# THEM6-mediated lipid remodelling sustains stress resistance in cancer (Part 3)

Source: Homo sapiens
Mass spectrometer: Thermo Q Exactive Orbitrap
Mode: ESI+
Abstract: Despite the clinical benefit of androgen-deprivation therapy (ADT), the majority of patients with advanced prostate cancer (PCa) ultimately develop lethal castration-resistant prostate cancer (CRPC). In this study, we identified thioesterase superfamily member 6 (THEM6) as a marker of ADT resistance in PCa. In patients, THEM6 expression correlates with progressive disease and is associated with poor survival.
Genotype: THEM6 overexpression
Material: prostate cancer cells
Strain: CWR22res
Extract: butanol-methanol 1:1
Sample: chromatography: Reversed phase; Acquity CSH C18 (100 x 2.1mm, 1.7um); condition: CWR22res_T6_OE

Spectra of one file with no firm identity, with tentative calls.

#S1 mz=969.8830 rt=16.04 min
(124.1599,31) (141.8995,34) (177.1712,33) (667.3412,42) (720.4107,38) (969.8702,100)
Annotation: Ion formula probably C61H118NaO6+. This ion alone may not settle the call. Much of the strong signal is not assigned to this ion.

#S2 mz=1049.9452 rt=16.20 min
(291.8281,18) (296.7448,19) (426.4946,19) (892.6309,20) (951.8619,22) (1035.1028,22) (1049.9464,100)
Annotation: The ion is C67H126NaO6+. This ion alone may not settle the call. Much of the strong signal is not assigned to this ion.

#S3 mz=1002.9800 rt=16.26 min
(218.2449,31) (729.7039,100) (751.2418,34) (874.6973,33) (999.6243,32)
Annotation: Ion formula probably C65H128NO5+. Much of the strong signal is not assigned to this ion.

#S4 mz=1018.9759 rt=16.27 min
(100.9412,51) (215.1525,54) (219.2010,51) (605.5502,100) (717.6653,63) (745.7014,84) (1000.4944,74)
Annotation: Fragment formulas: 745.7014 C49H93O4+, 605.5502 C39H73O4+. C65H128NO6+; most likely C65H124O6 as [M+NH4]+. No structure assigned.

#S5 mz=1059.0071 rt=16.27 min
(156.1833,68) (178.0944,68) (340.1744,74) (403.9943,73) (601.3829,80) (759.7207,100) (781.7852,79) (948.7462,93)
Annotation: Ion formula probably C68H132NO6+. Much of the strong signal is not assigned to this ion.

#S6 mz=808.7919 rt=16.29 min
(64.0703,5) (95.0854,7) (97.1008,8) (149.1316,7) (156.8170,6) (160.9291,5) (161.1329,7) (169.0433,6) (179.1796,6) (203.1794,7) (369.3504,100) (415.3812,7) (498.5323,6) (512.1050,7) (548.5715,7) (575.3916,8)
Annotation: Fragment formulas: 369.3504 C27H45+, 203.1794 C15H23+, 161.1329 C12H17+, 149.1316 C11H17+, 97.1008 C7H13+, 95.0854 C7H11+. Tentatively the lipid CE 28:1 (C55H98O2, [M+NH4]+). (p = 0.58)

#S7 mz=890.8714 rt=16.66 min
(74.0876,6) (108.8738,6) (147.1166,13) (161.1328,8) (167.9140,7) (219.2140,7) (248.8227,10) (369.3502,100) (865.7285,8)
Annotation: Not annotated.

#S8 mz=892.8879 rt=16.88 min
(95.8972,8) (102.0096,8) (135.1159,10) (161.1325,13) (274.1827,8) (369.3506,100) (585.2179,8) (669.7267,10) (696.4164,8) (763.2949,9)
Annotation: Not annotated.

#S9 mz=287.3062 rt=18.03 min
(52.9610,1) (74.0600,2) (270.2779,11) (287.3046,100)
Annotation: Fragments: 270.2779 C17H36NO+, 74.0600 C3H8NO+. Ion formula probably C17H39N2O+. (p = 0.78).
Ranked candidates for C17H38N2O [M+H]+: 1-(2-aminoethylamino)pentadecan-2-ol, CCCCCCCCCCCCCC(O)CNCCN: 0.16; not listed: 0.84

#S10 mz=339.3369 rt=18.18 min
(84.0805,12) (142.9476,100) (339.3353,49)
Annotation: Ion formula probably C21H43N2O+. A better scan would help confirm this. Much of the strong signal is not assigned to this ion.

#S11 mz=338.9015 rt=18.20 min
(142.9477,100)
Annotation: Likely salt cluster ion: C4H8O8PNa2K2+. (p = 0.78)

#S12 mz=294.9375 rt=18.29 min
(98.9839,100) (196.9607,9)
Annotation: Formula candidates: C5H6NaO9P2+ 0.17.
